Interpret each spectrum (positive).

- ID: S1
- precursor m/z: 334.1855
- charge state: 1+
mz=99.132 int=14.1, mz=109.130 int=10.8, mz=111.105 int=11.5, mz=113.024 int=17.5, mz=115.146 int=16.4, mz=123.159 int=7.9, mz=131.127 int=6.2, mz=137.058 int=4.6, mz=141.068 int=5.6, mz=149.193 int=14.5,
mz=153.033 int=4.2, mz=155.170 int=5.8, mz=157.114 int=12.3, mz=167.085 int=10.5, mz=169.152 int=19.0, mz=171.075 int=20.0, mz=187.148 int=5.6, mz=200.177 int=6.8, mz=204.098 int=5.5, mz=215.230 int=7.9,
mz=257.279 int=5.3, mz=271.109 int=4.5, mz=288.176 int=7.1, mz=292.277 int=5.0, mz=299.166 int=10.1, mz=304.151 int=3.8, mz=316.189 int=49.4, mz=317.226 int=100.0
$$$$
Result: Ion formula C15H28NO7+; adduct and structure open. This scan alone may not settle the call. Some main peaks are unassigned, so the spectrum may be mixed. Elutes at 3.2 min.

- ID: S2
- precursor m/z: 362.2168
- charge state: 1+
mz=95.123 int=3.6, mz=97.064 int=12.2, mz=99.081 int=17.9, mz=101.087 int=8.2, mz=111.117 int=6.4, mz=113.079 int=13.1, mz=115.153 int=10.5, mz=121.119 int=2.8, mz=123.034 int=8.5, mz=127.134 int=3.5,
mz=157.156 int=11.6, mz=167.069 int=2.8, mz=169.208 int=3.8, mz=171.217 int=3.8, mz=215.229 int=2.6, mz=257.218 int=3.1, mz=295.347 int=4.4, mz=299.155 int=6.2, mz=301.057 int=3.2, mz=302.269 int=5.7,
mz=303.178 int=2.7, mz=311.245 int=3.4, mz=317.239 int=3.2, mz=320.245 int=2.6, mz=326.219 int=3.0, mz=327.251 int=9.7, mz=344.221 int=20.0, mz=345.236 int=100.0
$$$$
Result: Ion formula C17H32NO7+; adduct and structure open. This scan alone may not settle the call. Some main peaks are unassigned, so the spectrum may be mixed. Elutes at 3.3 min.

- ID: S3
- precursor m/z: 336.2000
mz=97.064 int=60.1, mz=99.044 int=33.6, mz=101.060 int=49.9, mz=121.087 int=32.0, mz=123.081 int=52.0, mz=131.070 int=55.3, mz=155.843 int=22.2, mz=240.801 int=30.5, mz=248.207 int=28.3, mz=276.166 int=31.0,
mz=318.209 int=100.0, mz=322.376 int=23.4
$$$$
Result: Best ion formula, uncertain: C15H30NO7+. This ion alone may not settle the call. Elutes at 3.3 min.

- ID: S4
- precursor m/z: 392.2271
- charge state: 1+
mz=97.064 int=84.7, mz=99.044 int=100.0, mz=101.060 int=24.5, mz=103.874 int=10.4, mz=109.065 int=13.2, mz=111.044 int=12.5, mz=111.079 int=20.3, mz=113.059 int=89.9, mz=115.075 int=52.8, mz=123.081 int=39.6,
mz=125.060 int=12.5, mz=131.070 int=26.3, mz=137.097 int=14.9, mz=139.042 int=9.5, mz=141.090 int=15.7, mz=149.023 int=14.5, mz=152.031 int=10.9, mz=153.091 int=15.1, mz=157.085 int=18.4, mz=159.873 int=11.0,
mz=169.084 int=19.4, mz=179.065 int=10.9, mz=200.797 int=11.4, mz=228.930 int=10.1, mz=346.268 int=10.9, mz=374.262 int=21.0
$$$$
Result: Best ion formula, uncertain: C18H34NO8+. Elutes at 3.3 min.
Peak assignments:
- m/z 157.085 C8H13O3+
- m/z 153.091 C9H13O2+
- m/z 149.023 C8H5O3+
- m/z 141.090 C8H13O2+
- m/z 137.097 C9H13O+
- m/z 131.070 C6H11O3+
- m/z 125.060 C7H9O2+
- m/z 123.081 C8H11O+
- m/z 115.075 C6H11O2+
- m/z 113.059 C6H9O2+
- m/z 111.079 C7H11O+
- m/z 111.044 C6H7O2+
- m/z 109.065 C7H9O+
- m/z 101.060 C5H9O2+
- m/z 99.044 C5H7O2+
- m/z 97.064 C6H9O+

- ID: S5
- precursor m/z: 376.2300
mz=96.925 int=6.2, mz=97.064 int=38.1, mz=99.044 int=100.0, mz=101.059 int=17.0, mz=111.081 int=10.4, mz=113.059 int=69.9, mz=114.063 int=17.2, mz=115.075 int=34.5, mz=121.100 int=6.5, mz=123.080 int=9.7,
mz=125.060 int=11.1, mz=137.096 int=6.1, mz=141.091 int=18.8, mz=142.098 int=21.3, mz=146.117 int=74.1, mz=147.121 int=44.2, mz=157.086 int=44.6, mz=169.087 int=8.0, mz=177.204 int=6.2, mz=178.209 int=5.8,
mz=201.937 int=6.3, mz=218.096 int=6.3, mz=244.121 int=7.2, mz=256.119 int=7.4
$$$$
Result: Formula candidates: C16H35NNaO7+ (score 0.81, explains 72%). Top candidate: [M+Na]+ of C16H35NO7. Assuming C16H35NNaO7+: fragment formulas: 157.086 C8H13O3+, 146.117 C7H16NO2+, 141.091 C8H13O2+, 137.096 C9H13O+, 125.060 C7H9O2+, 123.080 C8H11O+, 115.075 C6H11O2+, 113.059 C6H9O2+, 111.081 C7H11O+, 101.059 C5H9O2+, 99.044 C5H7O2+, 97.064 C6H9O+. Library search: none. Elutes at 3.4 min.

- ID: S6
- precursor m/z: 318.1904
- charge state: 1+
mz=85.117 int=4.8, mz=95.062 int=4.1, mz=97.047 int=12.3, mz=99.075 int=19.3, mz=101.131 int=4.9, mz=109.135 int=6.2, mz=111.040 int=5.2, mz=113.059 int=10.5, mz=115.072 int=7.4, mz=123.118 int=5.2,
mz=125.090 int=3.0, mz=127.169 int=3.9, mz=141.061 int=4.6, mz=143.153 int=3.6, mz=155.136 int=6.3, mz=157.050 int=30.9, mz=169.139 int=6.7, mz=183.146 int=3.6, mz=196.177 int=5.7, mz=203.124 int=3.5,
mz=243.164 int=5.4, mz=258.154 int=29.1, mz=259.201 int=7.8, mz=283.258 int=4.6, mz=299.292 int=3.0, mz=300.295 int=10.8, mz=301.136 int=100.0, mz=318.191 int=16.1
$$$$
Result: Ion formula C15H28NO6+; adduct and structure open. This scan alone may not settle the call. Some main peaks are unassigned, so the spectrum may be mixed. Elutes at 3.4 min.

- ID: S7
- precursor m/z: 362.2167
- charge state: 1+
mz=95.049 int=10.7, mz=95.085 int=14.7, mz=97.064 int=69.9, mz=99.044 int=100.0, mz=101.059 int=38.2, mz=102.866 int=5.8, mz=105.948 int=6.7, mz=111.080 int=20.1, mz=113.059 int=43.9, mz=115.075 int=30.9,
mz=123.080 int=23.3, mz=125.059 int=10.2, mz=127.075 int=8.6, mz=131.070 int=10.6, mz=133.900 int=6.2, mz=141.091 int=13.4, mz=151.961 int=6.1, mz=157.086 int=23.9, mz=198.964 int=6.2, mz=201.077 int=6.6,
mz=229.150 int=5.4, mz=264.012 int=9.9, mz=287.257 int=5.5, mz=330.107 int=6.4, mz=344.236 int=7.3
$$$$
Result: Likely formula C17H28O7 ([M+NH4]+, ion C17H32NO7+). Elutes at 3.4 min.
Peak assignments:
- m/z 157.086 C8H13O3+
- m/z 141.091 C8H13O2+
- m/z 131.070 C6H11O3+
- m/z 127.075 C7H11O2+
- m/z 125.059 C7H9O2+
- m/z 123.080 C8H11O+
- m/z 115.075 C6H11O2+
- m/z 113.059 C6H9O2+
- m/z 111.080 C7H11O+
- m/z 101.059 C5H9O2+
- m/z 99.044 C5H7O2+
- m/z 97.064 C6H9O+
- m/z 95.085 C7H11+
- m/z 95.049 C6H7O+

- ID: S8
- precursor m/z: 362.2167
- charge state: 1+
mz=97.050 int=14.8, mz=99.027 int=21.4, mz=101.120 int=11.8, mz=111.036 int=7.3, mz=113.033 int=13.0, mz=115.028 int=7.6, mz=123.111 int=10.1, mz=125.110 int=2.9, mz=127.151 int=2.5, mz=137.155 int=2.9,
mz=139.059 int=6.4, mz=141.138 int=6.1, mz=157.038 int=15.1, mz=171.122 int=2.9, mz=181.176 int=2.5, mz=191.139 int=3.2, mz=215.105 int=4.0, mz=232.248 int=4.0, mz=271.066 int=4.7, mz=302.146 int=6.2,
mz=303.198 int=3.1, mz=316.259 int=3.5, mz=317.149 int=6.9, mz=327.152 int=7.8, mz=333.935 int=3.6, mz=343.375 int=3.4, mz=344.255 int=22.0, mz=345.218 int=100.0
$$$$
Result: Ion formula C17H32NO7+; adduct and structure open. This scan alone may not settle the call. Some main peaks are unassigned, so the spectrum may be mixed. Elutes at 3.4 min.

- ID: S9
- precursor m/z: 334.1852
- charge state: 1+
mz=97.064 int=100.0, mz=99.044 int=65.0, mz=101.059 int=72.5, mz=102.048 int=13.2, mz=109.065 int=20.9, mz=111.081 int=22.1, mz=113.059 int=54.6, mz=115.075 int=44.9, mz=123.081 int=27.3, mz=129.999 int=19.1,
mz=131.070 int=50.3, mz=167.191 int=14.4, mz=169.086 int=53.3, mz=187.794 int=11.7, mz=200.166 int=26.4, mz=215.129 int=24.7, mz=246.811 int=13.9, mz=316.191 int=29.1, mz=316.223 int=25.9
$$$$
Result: Likely formula C15H24O7 ([M+NH4]+, ion C15H28NO7+). This scan alone may not settle the call. Elutes at 3.4 min.
Peak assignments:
- m/z 169.086 C9H13O3+
- m/z 131.070 C6H11O3+
- m/z 123.081 C8H11O+
- m/z 115.075 C6H11O2+
- m/z 113.059 C6H9O2+
- m/z 111.081 C7H11O+
- m/z 109.065 C7H9O+
- m/z 101.059 C5H9O2+
- m/z 99.044 C5H7O2+
- m/z 97.064 C6H9O+

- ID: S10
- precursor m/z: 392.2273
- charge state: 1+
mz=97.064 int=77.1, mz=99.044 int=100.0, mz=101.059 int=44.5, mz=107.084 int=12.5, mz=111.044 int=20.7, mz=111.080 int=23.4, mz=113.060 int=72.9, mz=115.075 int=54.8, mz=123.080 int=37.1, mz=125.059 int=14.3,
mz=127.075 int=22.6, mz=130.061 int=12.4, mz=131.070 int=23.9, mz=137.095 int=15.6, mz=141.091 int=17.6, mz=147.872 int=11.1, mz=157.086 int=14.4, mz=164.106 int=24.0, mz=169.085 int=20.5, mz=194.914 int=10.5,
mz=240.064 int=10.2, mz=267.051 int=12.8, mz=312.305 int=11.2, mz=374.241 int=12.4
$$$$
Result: Best ion formula, uncertain: C18H34NO8+. Elutes at 3.5 min.
Peak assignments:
- m/z 169.085 C9H13O3+
- m/z 157.086 C8H13O3+
- m/z 141.091 C8H13O2+
- m/z 137.095 C9H13O+
- m/z 131.070 C6H11O3+
- m/z 127.075 C7H11O2+
- m/z 125.059 C7H9O2+
- m/z 123.080 C8H11O+
- m/z 115.075 C6H11O2+
- m/z 113.060 C6H9O2+
- m/z 111.080 C7H11O+
- m/z 111.044 C6H7O2+
- m/z 107.084 C8H11+
- m/z 101.059 C5H9O2+
- m/z 99.044 C5H7O2+
- m/z 97.064 C6H9O+

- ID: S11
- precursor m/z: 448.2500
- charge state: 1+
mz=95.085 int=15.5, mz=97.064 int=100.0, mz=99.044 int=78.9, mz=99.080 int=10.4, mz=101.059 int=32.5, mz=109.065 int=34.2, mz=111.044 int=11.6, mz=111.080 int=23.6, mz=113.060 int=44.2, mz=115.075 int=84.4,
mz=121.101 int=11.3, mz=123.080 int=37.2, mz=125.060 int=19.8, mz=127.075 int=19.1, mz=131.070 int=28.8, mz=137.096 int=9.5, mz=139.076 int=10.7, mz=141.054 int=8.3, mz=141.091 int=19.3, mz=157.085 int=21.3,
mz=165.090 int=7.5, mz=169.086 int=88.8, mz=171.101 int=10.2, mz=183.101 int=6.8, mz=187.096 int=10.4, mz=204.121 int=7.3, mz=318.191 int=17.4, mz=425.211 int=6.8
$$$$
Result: Formula candidates: C25H38NO4S+ (score 0.53, explains 93%). Top candidate: [M+H]+ of C25H37NO4S. Assuming C25H38NO4S+: assigned ions: 187.096 C9H15O4+, 183.101 C10H15O3+, 171.101 C9H15O3+, 169.086 C9H13O3+, 165.090 C10H13O2+, 157.085 C8H13O3+, 141.091 C8H13O2+, 141.054 C7H9O3+, 139.076 C8H11O2+, 137.096 C9H13O+, 131.070 C6H11O3+, 127.075 C7H11O2+, 125.060 C7H9O2+, 123.080 C8H11O+, 121.101 C9H13+, 115.075 C6H11O2+, 113.060 C6H9O2+, 111.080 C7H11O+, 111.044 C6H7O2+, 109.065 C7H9O+, 101.059 C5H9O2+, 99.080 C6H11O+, 99.044 C5H7O2+, 97.064 C6H9O+, 95.085 C7H11+. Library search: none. Elutes at 3.5 min.

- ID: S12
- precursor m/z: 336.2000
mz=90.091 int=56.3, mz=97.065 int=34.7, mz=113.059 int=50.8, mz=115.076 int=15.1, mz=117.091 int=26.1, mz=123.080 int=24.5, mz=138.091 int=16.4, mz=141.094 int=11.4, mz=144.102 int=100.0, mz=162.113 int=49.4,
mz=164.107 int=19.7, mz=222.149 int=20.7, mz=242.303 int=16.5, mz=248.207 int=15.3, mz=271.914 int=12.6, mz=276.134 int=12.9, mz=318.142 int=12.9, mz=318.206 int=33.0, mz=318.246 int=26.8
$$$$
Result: Best ion formula, uncertain: C15H30NO7+. Elutes at 3.5 min.
Peak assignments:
- m/z 222.149 C13H20NO2+
- m/z 164.107 C10H14NO+
- m/z 162.113 C7H16NO3+
- m/z 144.102 C7H14NO2+
- m/z 138.091 C8H12NO+
- m/z 123.080 C8H11O+
- m/z 117.091 C6H13O2+
- m/z 115.076 C6H11O2+
- m/z 113.059 C6H9O2+
- m/z 97.065 C6H9O+
- m/z 90.091 C4H12NO+

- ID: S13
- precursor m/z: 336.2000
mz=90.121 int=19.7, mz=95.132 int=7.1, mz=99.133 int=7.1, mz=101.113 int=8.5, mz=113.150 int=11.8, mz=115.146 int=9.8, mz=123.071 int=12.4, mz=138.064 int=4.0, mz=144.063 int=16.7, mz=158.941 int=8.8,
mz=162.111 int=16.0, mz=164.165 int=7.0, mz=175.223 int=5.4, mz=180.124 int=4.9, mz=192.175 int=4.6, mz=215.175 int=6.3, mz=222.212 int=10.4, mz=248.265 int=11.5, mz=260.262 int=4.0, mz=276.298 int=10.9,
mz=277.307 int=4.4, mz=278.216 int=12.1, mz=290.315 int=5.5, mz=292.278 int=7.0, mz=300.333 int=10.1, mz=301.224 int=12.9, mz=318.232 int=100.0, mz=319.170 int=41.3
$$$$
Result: Best ion formula, uncertain: C15H30NO7+. This scan alone may not settle the call. Elutes at 3.5 min.

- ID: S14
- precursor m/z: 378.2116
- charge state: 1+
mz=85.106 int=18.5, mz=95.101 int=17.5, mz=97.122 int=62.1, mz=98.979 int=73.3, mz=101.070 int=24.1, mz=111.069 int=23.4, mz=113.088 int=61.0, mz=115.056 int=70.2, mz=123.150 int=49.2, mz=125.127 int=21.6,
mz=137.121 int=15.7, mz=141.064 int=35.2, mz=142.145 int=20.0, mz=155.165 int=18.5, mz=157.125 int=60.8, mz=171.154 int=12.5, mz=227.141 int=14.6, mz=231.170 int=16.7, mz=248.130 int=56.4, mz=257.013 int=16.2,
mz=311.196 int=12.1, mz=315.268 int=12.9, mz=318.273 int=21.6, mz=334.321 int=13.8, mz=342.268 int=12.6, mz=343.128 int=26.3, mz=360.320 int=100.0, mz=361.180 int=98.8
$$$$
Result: Best ion formula, uncertain: C17H32NO8+. This scan alone may not settle the call. Elutes at 3.6 min.

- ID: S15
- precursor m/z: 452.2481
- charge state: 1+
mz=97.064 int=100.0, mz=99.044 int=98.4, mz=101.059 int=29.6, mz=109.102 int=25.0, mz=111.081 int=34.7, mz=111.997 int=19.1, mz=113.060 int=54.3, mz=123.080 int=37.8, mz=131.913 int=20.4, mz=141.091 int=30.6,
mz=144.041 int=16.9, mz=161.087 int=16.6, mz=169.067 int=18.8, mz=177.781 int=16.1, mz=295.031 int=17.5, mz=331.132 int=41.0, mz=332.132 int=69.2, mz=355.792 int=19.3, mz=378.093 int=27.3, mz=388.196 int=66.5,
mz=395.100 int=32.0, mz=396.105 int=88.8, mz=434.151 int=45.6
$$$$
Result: Small ions: 141.091 C8H13O2+, 113.060 C6H9O2+, 111.081 C7H11O+, 99.044 C5H7O2+, 97.064 C6H9O+. No formula scored well. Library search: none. Elutes at 3.6 min.

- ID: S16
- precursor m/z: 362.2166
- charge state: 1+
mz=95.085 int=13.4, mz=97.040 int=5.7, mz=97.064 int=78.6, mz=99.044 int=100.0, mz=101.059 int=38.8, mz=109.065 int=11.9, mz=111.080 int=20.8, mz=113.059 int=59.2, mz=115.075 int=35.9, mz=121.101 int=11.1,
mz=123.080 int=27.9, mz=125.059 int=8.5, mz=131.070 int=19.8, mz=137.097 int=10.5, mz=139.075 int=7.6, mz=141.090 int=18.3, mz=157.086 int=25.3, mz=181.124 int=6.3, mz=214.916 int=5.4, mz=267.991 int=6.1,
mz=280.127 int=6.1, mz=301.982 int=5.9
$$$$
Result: Likely formula C17H28O7 ([M+NH4]+, ion C17H32NO7+). Elutes at 3.6 min.
Peak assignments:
- m/z 157.086 C8H13O3+
- m/z 141.090 C8H13O2+
- m/z 139.075 C8H11O2+
- m/z 137.097 C9H13O+
- m/z 131.070 C6H11O3+
- m/z 125.059 C7H9O2+
- m/z 123.080 C8H11O+
- m/z 121.101 C9H13+
- m/z 115.075 C6H11O2+
- m/z 113.059 C6H9O2+
- m/z 111.080 C7H11O+
- m/z 109.065 C7H9O+
- m/z 101.059 C5H9O2+
- m/z 99.044 C5H7O2+
- m/z 97.064 C6H9O+
- m/z 95.085 C7H11+

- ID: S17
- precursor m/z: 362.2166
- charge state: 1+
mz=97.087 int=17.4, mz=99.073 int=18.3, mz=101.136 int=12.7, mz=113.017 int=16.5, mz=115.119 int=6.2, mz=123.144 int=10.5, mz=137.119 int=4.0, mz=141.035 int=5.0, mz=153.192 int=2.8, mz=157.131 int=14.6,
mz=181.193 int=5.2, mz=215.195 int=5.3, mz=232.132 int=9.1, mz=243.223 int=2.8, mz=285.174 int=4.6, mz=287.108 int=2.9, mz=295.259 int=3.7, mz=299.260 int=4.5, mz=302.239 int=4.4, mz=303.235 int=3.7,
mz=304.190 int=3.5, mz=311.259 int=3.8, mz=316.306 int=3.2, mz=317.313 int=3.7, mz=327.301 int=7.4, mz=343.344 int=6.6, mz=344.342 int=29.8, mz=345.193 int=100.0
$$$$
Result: Ion formula C17H32NO7+; adduct and structure open. This scan alone may not settle the call. Elutes at 3.6 min.

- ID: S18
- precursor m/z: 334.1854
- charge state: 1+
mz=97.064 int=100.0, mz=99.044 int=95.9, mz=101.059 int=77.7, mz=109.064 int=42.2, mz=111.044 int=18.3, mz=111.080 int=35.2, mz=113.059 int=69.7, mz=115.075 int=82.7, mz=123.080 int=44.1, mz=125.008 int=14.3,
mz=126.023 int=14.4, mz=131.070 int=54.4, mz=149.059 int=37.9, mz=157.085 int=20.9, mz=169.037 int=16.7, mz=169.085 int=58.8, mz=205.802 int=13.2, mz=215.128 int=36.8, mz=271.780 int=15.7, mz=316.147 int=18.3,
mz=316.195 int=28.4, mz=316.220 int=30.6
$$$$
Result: Likely formula C15H24O7 ([M+NH4]+, ion C15H28NO7+). This scan alone may not settle the call. Elutes at 3.7 min.
Peak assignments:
- m/z 215.128 C11H19O4+
- m/z 169.085 C9H13O3+
- m/z 169.037 C7H7NO4+•
- m/z 149.059 C9H9O2+
- m/z 131.070 C6H11O3+
- m/z 125.008 C2H5O6+
- m/z 123.080 C8H11O+
- m/z 115.075 C6H11O2+
- m/z 113.059 C6H9O2+
- m/z 111.080 C7H11O+
- m/z 111.044 C6H7O2+
- m/z 109.064 C7H9O+
- m/z 101.059 C5H9O2+
- m/z 99.044 C5H7O2+
- m/z 97.064 C6H9O+

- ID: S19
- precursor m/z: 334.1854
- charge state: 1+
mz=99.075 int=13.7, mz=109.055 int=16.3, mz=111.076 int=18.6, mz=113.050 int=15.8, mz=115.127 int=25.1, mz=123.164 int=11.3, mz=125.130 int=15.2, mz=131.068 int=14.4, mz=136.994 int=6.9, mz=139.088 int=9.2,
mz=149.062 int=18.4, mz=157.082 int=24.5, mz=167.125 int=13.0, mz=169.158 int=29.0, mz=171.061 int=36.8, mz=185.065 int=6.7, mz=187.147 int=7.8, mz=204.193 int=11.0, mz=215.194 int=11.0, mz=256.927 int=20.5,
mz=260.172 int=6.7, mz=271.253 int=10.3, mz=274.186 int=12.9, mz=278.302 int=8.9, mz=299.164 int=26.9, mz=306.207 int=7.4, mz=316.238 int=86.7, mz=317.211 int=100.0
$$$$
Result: Ion formula C15H28NO7+; adduct and structure open. This scan alone may not settle the call. Some main peaks are unassigned, so the spectrum may be mixed. Elutes at 3.7 min.

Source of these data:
MS platform: LTQ Velos ETD
Method: LC-MS/MS lipidomics, positive mode
Run type: pooled QC
Study: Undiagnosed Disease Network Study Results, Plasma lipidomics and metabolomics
